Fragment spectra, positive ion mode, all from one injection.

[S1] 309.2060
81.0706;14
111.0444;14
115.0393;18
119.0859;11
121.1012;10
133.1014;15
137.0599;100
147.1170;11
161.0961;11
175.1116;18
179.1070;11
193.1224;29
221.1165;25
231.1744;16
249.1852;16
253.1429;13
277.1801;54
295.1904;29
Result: Ion C18H29O4+, likely [M+H]+ of C18H28O4; structure open. It comes off at 10.6 min.
Peak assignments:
295.1904 C17H27O4+ (loss of CH2)
277.1801 C17H25O3+ (loss of CH4O)
249.1852 C16H25O2+ (loss of C2H4O2)
231.1744 C16H23O+ (loss of C2H6O3)
193.1224 C12H17O2+
179.1070 C11H15O2+
175.1116 C12H15O+
161.0961 C11H13O+
147.1170 C11H15+
137.0599 C8H9O2+
133.1014 C10H13+
121.1012 C9H13+
119.0859 C9H11+
115.0393 C5H7O3+
111.0444 C6H7O2+
81.0706 C6H9+

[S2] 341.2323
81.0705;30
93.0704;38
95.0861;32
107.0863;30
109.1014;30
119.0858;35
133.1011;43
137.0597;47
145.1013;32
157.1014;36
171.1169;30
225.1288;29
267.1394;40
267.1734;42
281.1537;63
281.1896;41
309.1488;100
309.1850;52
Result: Ion C19H33O5+, likely [M+H]+ of C19H32O5; structure open. A better scan would help confirm this. It comes off at 10.6 min.
Peak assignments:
225.1288 C16H17O+
171.1169 C13H15+
157.1014 C12H13+
145.1013 C11H13+
137.0597 C8H9O2+
133.1011 C10H13+
119.0858 C9H11+
109.1014 C8H13+
107.0863 C8H11+
95.0861 C7H11+
93.0704 C7H9+
81.0705 C6H9+

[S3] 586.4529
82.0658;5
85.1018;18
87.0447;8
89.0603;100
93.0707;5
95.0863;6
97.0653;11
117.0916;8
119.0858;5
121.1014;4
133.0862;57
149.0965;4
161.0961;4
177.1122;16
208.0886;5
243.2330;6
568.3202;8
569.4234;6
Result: Tentatively CCCCCCCCCCCOCCOCCOCCOCCOCCOCCOCCOCCOCCO or a related isomer (C29H60O10, [M+NH4]+). Class: Organooxygen compounds. It comes off at 10.6 min.
Structure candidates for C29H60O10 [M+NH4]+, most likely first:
CCCCCCCCCCCOCCOCCOCCOCCOCCOCCOCCOCCOCCO (0.67)
something else (0.33)
Peak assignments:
243.2330 C15H31O2+
177.1122 C8H17O4+
161.0961 C11H13O+
149.0965 C10H13O+
133.0862 C6H13O3+
121.1014 C9H13+
119.0858 C9H11+
117.0916 C6H13O2+
97.0653 C6H9O+
95.0863 C7H11+
93.0707 C7H9+
89.0603 C4H9O2+
87.0447 C4H7O2+
85.1018 C6H13+

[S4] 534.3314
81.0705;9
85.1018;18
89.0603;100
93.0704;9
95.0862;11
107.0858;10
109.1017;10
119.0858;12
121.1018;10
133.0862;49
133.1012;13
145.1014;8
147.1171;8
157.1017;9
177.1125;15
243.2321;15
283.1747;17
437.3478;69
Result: Ion C23H52NO10S+, likely [M+NH4]+ of C23H48O10S; structure open. Class: Organic sulfuric acids and derivatives. A better scan would help confirm this. It comes off at 10.6 min.
Structure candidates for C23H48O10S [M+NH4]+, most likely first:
CCCCCCCCCCCOCCOCCOCCOCCOCCOCCOS(=O)(=O)O (in silico) (0.15)
something else (0.85)
Peak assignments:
437.3478 C23H49O7+ (loss of H3NO3S)
283.1747 C16H27O2S+
243.2321 C15H31O2+
177.1125 C8H17O4+
157.1017 C12H13+
147.1171 C11H15+
145.1014 C11H13+
133.1012 C10H13+
133.0862 C6H13O3+
121.1018 C9H13+
119.0858 C9H11+
109.1017 C8H13+
107.0858 C8H11+
95.0862 C7H11+
93.0704 C7H9+
89.0603 C4H9O2+
85.1018 C6H13+
81.0705 C6H9+

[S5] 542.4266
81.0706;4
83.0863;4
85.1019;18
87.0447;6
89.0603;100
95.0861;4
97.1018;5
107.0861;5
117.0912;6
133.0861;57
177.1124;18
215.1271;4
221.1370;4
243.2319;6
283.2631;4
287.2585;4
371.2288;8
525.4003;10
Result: Tentatively CCCCCCCCCCCOCCOCCOCCOCCOCCOCCOCCOCCO or a related isomer (C27H56O9, [M+NH4]+). Class: Organooxygen compounds. It comes off at 10.6 min.
Structure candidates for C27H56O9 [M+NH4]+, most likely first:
CCCCCCCCCCCOCCOCCOCCOCCOCCOCCOCCOCCO (0.51)
something else (0.49)
Peak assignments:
525.4003 C27H57O9+ (loss of NH3)
371.2288 C16H35O9+
287.2585 C17H35O3+
283.2631 C18H35O2+
243.2319 C15H31O2+
177.1124 C8H17O4+
133.0861 C6H13O3+
117.0912 C6H13O2+
107.0861 C8H11+
97.1018 C7H13+
95.0861 C7H11+
89.0603 C4H9O2+
87.0447 C4H7O2+
85.1019 C6H13+

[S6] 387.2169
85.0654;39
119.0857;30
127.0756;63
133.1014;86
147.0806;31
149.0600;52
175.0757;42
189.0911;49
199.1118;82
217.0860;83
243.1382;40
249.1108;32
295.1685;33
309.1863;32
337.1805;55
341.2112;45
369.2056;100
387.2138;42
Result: Ion formula C23H31O5+; adduct and structure open. It comes off at 10.6 min.
Peak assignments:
387.2138 C23H31O5+ (precursor)
341.2112 C22H29O3+ (loss of CH2O2)
337.1805 C22H25O3+ (loss of CH6O2)
309.1863 C21H25O2+ (loss of C2H6O3)
243.1382 C16H19O2+
217.0860 C13H13O3+
199.1118 C14H15O+
189.0911 C12H13O2+
175.0757 C11H11O2+
149.0600 C9H9O2+
147.0806 C10H11O+
133.1014 C10H13+
127.0756 C7H11O2+
119.0857 C9H11+
85.0654 C5H9O+

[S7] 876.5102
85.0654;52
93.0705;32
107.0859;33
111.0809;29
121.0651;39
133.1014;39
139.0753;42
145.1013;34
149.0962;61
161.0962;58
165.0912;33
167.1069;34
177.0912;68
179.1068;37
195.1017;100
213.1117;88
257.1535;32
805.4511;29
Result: Tentatively CC1=CC(C)CC2(C)CCC(O2)C23CCC(C)(CC(O2)C2OC(C)(CC2=O)C2OC4(CCCC(O4)C(C)C(=O)OC4CC(C5(O)OCCC(C)C5O)OC4C=C1)CCC2O)O3 or a related isomer (C47H70O14, [M+NH4]+). It comes off at 10.6 min.
Peak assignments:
257.1535 C17H21O2+
195.1017 C11H15O3+
179.1068 C11H15O2+
177.0912 C11H13O2+
167.1069 C10H15O2+
165.0912 C10H13O2+
161.0962 C11H13O+
149.0962 C10H13O+
145.1013 C11H13+
139.0753 C8H11O2+
133.1014 C10H13+
121.0651 C8H9O+
111.0809 C7H11O+
107.0859 C8H11+
93.0705 C7H9+
85.0654 C5H9O+

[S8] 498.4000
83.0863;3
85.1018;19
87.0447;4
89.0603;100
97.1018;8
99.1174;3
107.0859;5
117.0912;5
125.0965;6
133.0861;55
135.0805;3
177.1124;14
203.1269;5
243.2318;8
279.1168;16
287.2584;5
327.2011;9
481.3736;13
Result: Tentatively CCCCCCCCCCCOCCOCCOCCOCCOCCOCCOCCO or a related isomer (C25H52O8, [M+NH4]+). Class: Organooxygen compounds. It comes off at 10.6 min.
Structure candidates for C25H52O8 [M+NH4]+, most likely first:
CCCCCCCCCCCOCCOCCOCCOCCOCCOCCOCCO (0.53)
something else (0.47)
Peak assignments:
481.3736 C25H53O8+ (loss of NH3)
243.2318 C15H31O2+
177.1124 C8H17O4+
133.0861 C6H13O3+
125.0965 C8H13O+
117.0912 C6H13O2+
107.0859 C8H11+
97.1018 C7H13+
89.0603 C4H9O2+
87.0447 C4H7O2+
85.1018 C6H13+

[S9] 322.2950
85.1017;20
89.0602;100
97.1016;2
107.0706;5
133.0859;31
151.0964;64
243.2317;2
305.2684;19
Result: Tentatively 2-[2-(2-undecoxyethoxy)ethoxy]ethanol, CCCCCCCCCCCOCCOCCOCCO or a related isomer (C17H36O4, [M+NH4]+). Class: Organooxygen compounds. It comes off at 10.6 min.
Structure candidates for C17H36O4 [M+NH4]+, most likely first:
2-[2-(2-undecoxyethoxy)ethoxy]ethanol, CCCCCCCCCCCOCCOCCOCCO (0.69)
2-[2-[2-(9-methyldecoxy)ethoxy]ethoxy]ethanol, CC(C)CCCCCCCCOCCOCCOCCO (0.07)
something else (0.24)
Peak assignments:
151.0964 C6H15O4+
107.0706 C4H11O3+
85.1017 C6H13+

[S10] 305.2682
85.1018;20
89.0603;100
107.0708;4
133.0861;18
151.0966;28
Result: Tentatively 2-[2-(2-undecoxyethoxy)ethoxy]ethanol, CCCCCCCCCCCOCCOCCOCCO or a related isomer (C17H36O4, [M+H]+). Class: Organooxygen compounds. It comes off at 10.6 min.
Structure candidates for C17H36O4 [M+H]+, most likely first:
2-[2-(2-undecoxyethoxy)ethoxy]ethanol, CCCCCCCCCCCOCCOCCOCCO (0.69)
2-[2-[2-(2-methyldecoxy)ethoxy]ethoxy]ethanol, CCCCCCCCC(C)COCCOCCOCCO (0.04)
something else (0.27)
Peak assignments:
151.0966 C6H15O4+
107.0708 C4H11O3+
85.1018 C6H13+

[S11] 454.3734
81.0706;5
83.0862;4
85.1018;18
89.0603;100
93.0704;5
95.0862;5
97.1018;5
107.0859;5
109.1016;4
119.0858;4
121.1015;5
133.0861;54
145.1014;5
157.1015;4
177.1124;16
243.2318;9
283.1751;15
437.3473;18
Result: Tentatively CCCCCCCCCCCOCCOCCOCCOCCOCCOCCO or a related isomer (C23H48O7, [M+NH4]+). Class: Organooxygen compounds. It comes off at 10.6 min.
Structure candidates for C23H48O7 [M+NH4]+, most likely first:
CCCCCCCCCCCOCCOCCOCCOCCOCCOCCO (0.63)
something else (0.37)
Peak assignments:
437.3473 C23H49O7+ (loss of NH3)
283.1751 C12H27O7+
243.2318 C15H31O2+
177.1124 C8H17O4+
145.1014 C11H13+
133.0861 C6H13O3+
121.1015 C9H13+
119.0858 C9H11+
109.1016 C8H13+
107.0859 C8H11+
97.1018 C7H13+
95.0862 C7H11+
93.0704 C7H9+
89.0603 C4H9O2+
85.1018 C6H13+
81.0706 C6H9+

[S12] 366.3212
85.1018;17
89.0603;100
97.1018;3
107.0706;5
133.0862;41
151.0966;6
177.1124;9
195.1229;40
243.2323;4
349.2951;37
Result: Tentatively 2-[2-[2-(2-undecoxyethoxy)ethoxy]ethoxy]ethanol, CCCCCCCCCCCOCCOCCOCCOCCO or a related isomer (C19H40O5, [M+NH4]+). Class: Organooxygen compounds. It comes off at 10.7 min.
Structure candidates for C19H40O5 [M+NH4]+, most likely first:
2-[2-[2-(2-undecoxyethoxy)ethoxy]ethoxy]ethanol, CCCCCCCCCCCOCCOCCOCCOCCO (0.27)
something else (0.73)
Peak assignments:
349.2951 C19H41O5+ (loss of NH3)
195.1229 C8H19O5+
151.0966 C6H15O4+
107.0706 C4H11O3+
85.1018 C6H13+

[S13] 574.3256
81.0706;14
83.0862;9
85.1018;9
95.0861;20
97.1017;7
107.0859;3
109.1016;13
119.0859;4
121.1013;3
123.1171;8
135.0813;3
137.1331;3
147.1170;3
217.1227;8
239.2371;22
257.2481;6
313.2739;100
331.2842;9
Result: A weak lead: SQMG 16:0, C25H48O11S, [M+NH4]+. It comes off at 10.7 min.
Peak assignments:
331.2842 C19H39O4+
313.2739 C19H37O3+
257.2481 C16H33O2+
239.2371 C16H31O+
217.1227 C14H17O2+
123.1171 C9H15+
119.0859 C9H11+
109.1016 C8H13+
97.1017 C7H13+
95.0861 C7H11+
85.1018 C6H13+
83.0862 C6H11+
81.0706 C6H9+

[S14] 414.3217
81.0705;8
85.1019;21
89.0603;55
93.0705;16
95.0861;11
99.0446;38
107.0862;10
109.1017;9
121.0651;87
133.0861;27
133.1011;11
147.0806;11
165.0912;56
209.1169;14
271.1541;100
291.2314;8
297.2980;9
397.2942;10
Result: Ion C23H44NO5+, likely [M+NH4]+ of C23H40O5; structure open. It comes off at 10.7 min.
Structure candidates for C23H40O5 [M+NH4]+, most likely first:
CCCCCCC(C)(C)c1ccc(OCCOCCOCCOCCO)cc1 (0.30)
something else (0.70)
Peak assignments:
271.1541 C14H23O5+
165.0912 C10H13O2+
147.0806 C10H11O+
133.1011 C10H13+
121.0651 C8H9O+
109.1017 C8H13+
107.0862 C8H11+
99.0446 C5H7O2+
95.0861 C7H11+
93.0705 C7H9+
85.1019 C6H13+
81.0705 C6H9+

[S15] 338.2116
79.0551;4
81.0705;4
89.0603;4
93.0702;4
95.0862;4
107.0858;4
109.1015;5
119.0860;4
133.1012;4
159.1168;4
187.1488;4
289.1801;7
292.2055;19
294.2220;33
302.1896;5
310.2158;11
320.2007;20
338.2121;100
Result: Precursor loses CO2 to 294.2220. By mass alone: 159.1168 C12H15+, 133.1012 C10H13+, 119.0860 C9H11+, 109.1015 C8H13+, 107.0858 C8H11+, 95.0862 C7H11+, 93.0702 C7H9+, 89.0603 C4H9O2+, 81.0705 C6H9+, 79.0551 C6H7+. It comes off at 10.7 min.

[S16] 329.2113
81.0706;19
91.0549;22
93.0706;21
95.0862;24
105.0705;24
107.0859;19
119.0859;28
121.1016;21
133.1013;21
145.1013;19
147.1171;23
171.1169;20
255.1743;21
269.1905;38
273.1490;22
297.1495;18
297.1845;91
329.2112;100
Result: Ion formula C21H29O3+; adduct and structure open. It comes off at 10.7 min.
Peak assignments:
329.2112 C21H29O3+ (precursor)
273.1490 C17H21O3+ (loss of C4H8)
269.1905 C19H25O+ (loss of C2H4O2)
255.1743 C18H23O+ (loss of C3H6O2)
171.1169 C13H15+
147.1171 C11H15+
145.1013 C11H13+
133.1013 C10H13+
121.1016 C9H13+
119.0859 C9H11+
107.0859 C8H11+
105.0705 C8H9+
95.0862 C7H11+
93.0706 C7H9+
91.0549 C7H7+
81.0706 C6H9+

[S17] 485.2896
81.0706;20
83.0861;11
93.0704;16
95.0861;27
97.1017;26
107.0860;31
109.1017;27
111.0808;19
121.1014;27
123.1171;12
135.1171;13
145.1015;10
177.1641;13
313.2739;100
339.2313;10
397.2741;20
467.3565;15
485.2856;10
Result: A weak lead: LPG 16:0, C22H45O9P, [M+H]+. A better scan would help confirm this. It comes off at 10.7 min.
Peak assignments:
485.2856 C22H46O9P+ (precursor)
397.2741 C19H42O6P+ (loss of C3H4O3)
339.2313 C16H36O5P+
313.2739 C19H37O3+
177.1641 C13H21+
145.1015 C11H13+
135.1171 C10H15+
123.1171 C9H15+
121.1014 C9H13+
111.0808 C7H11O+
109.1017 C8H13+
107.0860 C8H11+
97.1017 C7H13+
95.0861 C7H11+
93.0704 C7H9+
83.0861 C6H11+
81.0706 C6H9+

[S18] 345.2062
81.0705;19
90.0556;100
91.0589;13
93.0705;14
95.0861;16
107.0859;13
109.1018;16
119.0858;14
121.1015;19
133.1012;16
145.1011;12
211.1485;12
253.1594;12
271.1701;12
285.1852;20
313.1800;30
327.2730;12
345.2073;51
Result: Ion formula C21H29O4+; adduct and structure open. It comes off at 10.7 min.
Structure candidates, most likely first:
C=C1CC23CC1CCC2C1CCC(O)C(C)(C(=O)OC)C1C3C(=O)OC as [M+H-H2O]+ (0.06)
C=C1CC23CC1CCC2C1=CCCC(C)(C(=O)OC)C1C3C(=O)OC as [M+H]+ (0.05)
something else (0.89)
Peak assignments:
345.2073 C21H29O4+ (precursor)
313.1800 C20H25O3+ (loss of CH4O)
285.1852 C19H25O2+ (loss of C2H4O2)
271.1701 C18H23O2+ (loss of C3H6O2)
253.1594 C18H21O+ (loss of C3H8O3)
211.1485 C16H19+
145.1011 C11H13+
133.1012 C10H13+
121.1015 C9H13+
119.0858 C9H11+
109.1018 C8H13+
107.0859 C8H11+
95.0861 C7H11+
93.0705 C7H9+
81.0705 C6H9+

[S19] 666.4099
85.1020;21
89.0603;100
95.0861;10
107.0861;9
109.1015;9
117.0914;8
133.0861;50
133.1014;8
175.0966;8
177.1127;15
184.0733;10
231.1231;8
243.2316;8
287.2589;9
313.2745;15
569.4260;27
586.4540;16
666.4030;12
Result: Ion C29H64NO13S+, likely [M+NH4]+ of C29H60O13S; structure open. Class: Organic sulfuric acids and derivatives. A better scan would help confirm this. It comes off at 10.8 min.
Structure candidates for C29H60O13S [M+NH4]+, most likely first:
CCCCCCCCCCCOCCOCCOCCOCCOCCOCCOCCOCCOCCOS(=O)(=O)O (in silico) (0.11)
something else (0.89)
Peak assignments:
569.4260 C29H61O10+ (loss of H3NO3S)
313.2745 C19H37O3+
287.2589 C17H35O3+
231.1231 C11H19O5+
184.0733 C9H12O4+•
177.1127 C8H17O4+
175.0966 C8H15O4+
133.1014 C10H13+
133.0861 C6H13O3+
117.0914 C6H13O2+
109.1015 C8H13+
107.0861 C8H11+
95.0861 C7H11+
89.0603 C4H9O2+
85.1020 C6H13+

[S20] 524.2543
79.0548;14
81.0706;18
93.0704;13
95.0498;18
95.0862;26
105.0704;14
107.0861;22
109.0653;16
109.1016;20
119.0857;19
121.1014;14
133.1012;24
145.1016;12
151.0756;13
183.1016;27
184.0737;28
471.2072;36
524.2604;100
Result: By mass alone: 145.1016 C11H13+, 133.1012 C10H13+, 121.1014 C9H13+, 119.0857 C9H11+, 109.1016 C8H13+, 109.0653 C7H9O+, 107.0861 C8H11+, 105.0704 C8H9+, 95.0862 C7H11+, 95.0498 C6H7O+, 93.0704 C7H9+, 81.0706 C6H9+, 79.0548 C6H7+. Ranked ion formulas (unconfirmed): C32H34N3O4+ (100% of fragment height). It comes off at 10.8 min.

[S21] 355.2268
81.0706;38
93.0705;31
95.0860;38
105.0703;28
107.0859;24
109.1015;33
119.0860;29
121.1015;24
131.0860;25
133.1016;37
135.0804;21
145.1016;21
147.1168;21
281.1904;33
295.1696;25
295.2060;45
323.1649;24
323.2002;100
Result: Precursor loses C2H4O2 to 295.2060. By mass alone: 147.1168 C11H15+, 145.1016 C11H13+, 133.1016 C10H13+, 131.0860 C10H11+, 121.1015 C9H13+, 119.0860 C9H11+, 109.1015 C8H13+, 107.0859 C8H11+, 105.0703 C8H9+, 95.0860 C7H11+, 93.0705 C7H9+, 81.0706 C6H9+. It comes off at 10.8 min.

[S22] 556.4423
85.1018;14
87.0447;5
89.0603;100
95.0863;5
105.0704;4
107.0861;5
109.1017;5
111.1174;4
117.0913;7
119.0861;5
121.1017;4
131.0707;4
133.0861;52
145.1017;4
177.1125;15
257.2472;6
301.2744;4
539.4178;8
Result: Tentatively Octaethylene glycol monododecyl ether, CCCCCCCCCCCCOCCOCCOCCOCCOCCOCCOCCOCCO or a related isomer (C28H58O9, [M+NH4]+). Class: Organooxygen compounds. It comes off at 10.9 min.
Structure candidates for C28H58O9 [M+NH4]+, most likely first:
Octaethylene glycol monododecyl ether, CCCCCCCCCCCCOCCOCCOCCOCCOCCOCCOCCOCCO (0.34)
something else (0.66)
Peak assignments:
539.4178 C28H59O9+ (loss of NH3)
177.1125 C8H17O4+
133.0861 C6H13O3+
131.0707 C6H11O3+
121.1017 C9H13+
119.0861 C9H11+
117.0913 C6H13O2+
111.1174 C8H15+
109.1017 C8H13+
107.0861 C8H11+
105.0704 C8H9+
95.0863 C7H11+
89.0603 C4H9O2+
87.0447 C4H7O2+
85.1018 C6H13+

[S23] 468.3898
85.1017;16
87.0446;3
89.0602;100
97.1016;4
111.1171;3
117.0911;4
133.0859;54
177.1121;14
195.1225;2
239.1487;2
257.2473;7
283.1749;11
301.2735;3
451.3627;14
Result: Ion C24H54NO7+, likely [M+NH4]+ of C24H50O7; structure open. Class: Organooxygen compounds. It comes off at 10.9 min.
Structure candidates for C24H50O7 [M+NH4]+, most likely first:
Hexaethylene glycol monododecyl ether, CCCCCCCCCCCCOCCOCCOCCOCCOCCOCCO (0.38)
CCCCCCCCCCC(C)OCCOCCOCCOCCOCCOCCO (in silico) (0.05)
something else (0.57)
Peak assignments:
97.1016 C7H13+
85.1017 C6H13+

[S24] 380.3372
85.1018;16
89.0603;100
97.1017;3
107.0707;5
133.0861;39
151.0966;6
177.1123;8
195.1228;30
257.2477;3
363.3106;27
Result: [M+NH4]+ of C20H42O5; probably 3,6,9,12-Tetraoxatetracosan-1-ol, CCCCCCCCCCCCOCCOCCOCCOCCO or a near isomer. Class: Organooxygen compounds. It comes off at 10.9 min.
Structure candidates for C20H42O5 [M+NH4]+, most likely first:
3,6,9,12-Tetraoxatetracosan-1-ol, CCCCCCCCCCCCOCCOCCOCCOCCO (0.83)
2-[2-[2-[2-(3-methylundecoxy)ethoxy]ethoxy]ethoxy]ethanol, CCCCCCCCC(C)CCOCCOCCOCCOCCO (0.06)
something else (0.11)
Peak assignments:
363.3106 C20H43O5+ (loss of NH3)
195.1228 C8H19O5+
151.0966 C6H15O4+
107.0707 C4H11O3+
85.1018 C6H13+

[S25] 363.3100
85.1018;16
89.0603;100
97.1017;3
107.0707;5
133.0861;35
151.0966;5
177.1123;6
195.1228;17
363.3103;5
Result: Tentatively 3,6,9,12-Tetraoxatetracosan-1-ol, CCCCCCCCCCCCOCCOCCOCCOCCO or a related isomer (C20H42O5, [M+H]+). Class: Organooxygen compounds. It comes off at 10.9 min.
Structure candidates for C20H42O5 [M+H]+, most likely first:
3,6,9,12-Tetraoxatetracosan-1-ol, CCCCCCCCCCCCOCCOCCOCCOCCO (0.30)
2-[2-[2-[2-(3-methylundecoxy)ethoxy]ethoxy]ethoxy]ethanol, CCCCCCCCC(C)CCOCCOCCOCCOCCO (0.03)
something else (0.67)
Peak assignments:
363.3103 C20H43O5+ (precursor)
195.1228 C8H19O5+
151.0966 C6H15O4+
107.0707 C4H11O3+
85.1018 C6H13+

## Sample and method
Source given for the study: environmental samples
MS platform: Q Exactive
Preparation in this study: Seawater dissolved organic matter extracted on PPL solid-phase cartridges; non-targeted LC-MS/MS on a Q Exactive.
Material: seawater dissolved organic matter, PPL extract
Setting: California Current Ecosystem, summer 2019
Extract: PPL solid-phase extraction
Study: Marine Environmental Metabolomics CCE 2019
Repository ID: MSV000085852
